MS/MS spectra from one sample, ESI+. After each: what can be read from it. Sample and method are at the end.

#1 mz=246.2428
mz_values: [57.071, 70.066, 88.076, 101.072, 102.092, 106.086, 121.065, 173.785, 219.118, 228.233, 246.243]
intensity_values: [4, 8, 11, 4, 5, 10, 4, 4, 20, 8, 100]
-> Ion C14H32NO2+, likely [M+H]+ of C14H31NO2; structure open. Confidence 0.96. Eluted at 3.4 min.
Peak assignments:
- m/z 57.071 C4H9+ (C10H23NO2 lost)
- m/z 70.066 C4H8N+ (C10H24O2 lost)
- m/z 88.076 C4H10NO+ (C10H22O lost)
- m/z 102.092 C5H12NO+ (C9H20O lost)
- m/z 106.086 C4H12NO2+ (C10H20 lost)
- m/z 228.233 C14H30NO+ (H2O lost)
- m/z 246.243 C14H32NO2+ precursor
Candidates, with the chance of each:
- 2-[decyl(2-hydroxyethyl)amino]ethanol, CCCCCCCCCCN(CCO)CCO as [M+H]+, p=43%
- Myristic acid, CCCCCCCCCCCCCC(=O)O as [M+NH4]+, p=32%
- not listed, p=25%

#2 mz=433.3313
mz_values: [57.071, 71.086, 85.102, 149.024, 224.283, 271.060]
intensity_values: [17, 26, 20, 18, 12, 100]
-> The ion is C27H45O4+. Much of the strong signal is not assigned to this ion. Eluted at 2.7 min.

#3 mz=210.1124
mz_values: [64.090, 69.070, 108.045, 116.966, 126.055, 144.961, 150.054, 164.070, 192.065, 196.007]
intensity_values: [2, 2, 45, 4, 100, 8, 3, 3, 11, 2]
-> Ion C11H16NO3+, likely [M+H]+ of C11H15NO3; structure open. Confidence 0.82. Eluted at 2.8 min.
Peak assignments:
- m/z 108.045 C6H6NO+ (C5H10O2 lost)
- m/z 126.055 C6H8NO2+ (C5H8O lost)

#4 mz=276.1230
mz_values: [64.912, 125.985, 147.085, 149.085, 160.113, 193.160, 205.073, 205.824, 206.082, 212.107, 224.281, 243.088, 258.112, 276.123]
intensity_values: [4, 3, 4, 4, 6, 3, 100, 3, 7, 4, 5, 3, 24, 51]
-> Ion C15H18NO4+, likely [M+H]+ of C15H17NO4; structure open. Confidence 0.86. Eluted at 3.9 min.
Peak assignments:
- m/z 160.113 C11H14N+ (C4H4O4 lost)
- m/z 205.073 C11H11NO3+•
- m/z 206.082 C11H12NO3+ (C4H6O lost)
- m/z 212.107 C14H14NO+ (CH2O2 + H2O lost)
- m/z 258.112 C15H16NO3+ (H2O lost)
- m/z 276.123 C15H18NO4+ precursor

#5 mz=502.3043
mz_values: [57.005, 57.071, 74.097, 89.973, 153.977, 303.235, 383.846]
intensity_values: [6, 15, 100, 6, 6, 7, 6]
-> Small ions: 74.097 C4H12N+, 57.071 C4H9+. No formula scored well. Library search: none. Eluted at 5.5 min.

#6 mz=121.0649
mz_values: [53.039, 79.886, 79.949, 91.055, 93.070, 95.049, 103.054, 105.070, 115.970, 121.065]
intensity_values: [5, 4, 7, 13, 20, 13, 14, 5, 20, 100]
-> The ion is C8H9O+. Confidence 1.00. Eluted at 2.8 min.
Peak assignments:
- m/z 53.039 C4H5+ (C4H4O lost)
- m/z 91.055 C7H7+ (CH2O lost)
- m/z 93.070 C7H9+ (CO lost)
- m/z 95.049 C6H7O+ (C2H2 lost)
- m/z 103.054 C8H7+ (H2O lost)
- m/z 121.065 C8H9O+ precursor

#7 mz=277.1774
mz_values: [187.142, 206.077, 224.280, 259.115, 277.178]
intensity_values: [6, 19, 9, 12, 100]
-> Best ion formula, uncertain: C15H26NaO3+. A better scan would help confirm this. Eluted at 3.9 min.

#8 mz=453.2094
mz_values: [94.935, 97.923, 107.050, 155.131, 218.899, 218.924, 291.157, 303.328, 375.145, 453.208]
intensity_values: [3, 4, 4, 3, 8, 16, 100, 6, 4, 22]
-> Best ion formula, uncertain: C21H34NaO9+. Confidence 0.74. Eluted at 3.3 min.
Peak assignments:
- m/z 107.050 C7H7O+
- m/z 291.157 C15H24NaO4+ (C6H10O5 lost)
- m/z 453.208 C21H34NaO9+ precursor

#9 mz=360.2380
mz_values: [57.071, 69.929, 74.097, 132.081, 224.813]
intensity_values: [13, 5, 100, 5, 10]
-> Best ion formula, uncertain: C18H34NO6+. A better scan would help confirm this. Confidence 0.80. Eluted at 3.7 min.
Peak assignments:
- m/z 57.071 C4H9+
- m/z 74.097 C4H12N+
- m/z 132.081 C9H10N+

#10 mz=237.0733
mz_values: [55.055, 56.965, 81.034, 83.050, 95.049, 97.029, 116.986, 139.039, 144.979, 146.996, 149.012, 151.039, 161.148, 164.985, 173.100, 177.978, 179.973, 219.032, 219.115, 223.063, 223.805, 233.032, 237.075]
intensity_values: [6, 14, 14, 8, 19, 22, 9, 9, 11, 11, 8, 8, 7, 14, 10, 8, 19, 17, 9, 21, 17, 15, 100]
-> Best ion formula, uncertain: C10H14NaO5+. Possibly formed in the source. Eluted at 0.3 min.

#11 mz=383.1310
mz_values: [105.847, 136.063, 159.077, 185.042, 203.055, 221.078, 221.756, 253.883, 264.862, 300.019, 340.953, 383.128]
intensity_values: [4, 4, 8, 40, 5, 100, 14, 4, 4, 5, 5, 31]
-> Best ion formula, uncertain: C16H24NaO9+. The call may need more than this one scan. Confidence 0.74. Eluted at 0.3 min.
Peak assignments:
- m/z 159.077 C9H12NaO+
- m/z 185.042 C6H10NaO5+ (C10H14O4 lost)
- m/z 203.055 C8H11O6+ (C8H13NaO3 lost)
- m/z 221.078 C10H14NaO4+ (C6H10O5 lost)
- m/z 383.128 C16H24NaO9+ precursor

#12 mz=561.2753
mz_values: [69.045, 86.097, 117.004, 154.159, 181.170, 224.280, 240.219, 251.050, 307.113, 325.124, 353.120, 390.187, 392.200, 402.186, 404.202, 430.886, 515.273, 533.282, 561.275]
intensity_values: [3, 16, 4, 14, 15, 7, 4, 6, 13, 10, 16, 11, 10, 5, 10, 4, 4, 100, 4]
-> Precursor loses CO to 533.282. Formula candidates: C36H37N2O4+ (score 0.67, explains 82%). Top candidate: [M+H]+ of C36H36N2O4. If C36H37N2O4+: assigned ions: 533.282 C35H37N2O3+, 404.202 C29H26NO+, 402.186 C29H24NO+, 392.200 C28H26NO+, 390.187 C28H24NO+, 325.124 C23H17O2+, 307.113 C23H15O+, 181.170 C11H21N2+, 154.159 C10H20N+, 86.097 C5H12N+. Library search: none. Eluted at 3.0 min.

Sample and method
Organisms in the study include: Botrytis cinerea, Bacillus subtilis
Instrument: Q Exactive HF
Sample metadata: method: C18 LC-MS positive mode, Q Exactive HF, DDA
Title: Botrytis-Bacillus - Interaction
MassIVE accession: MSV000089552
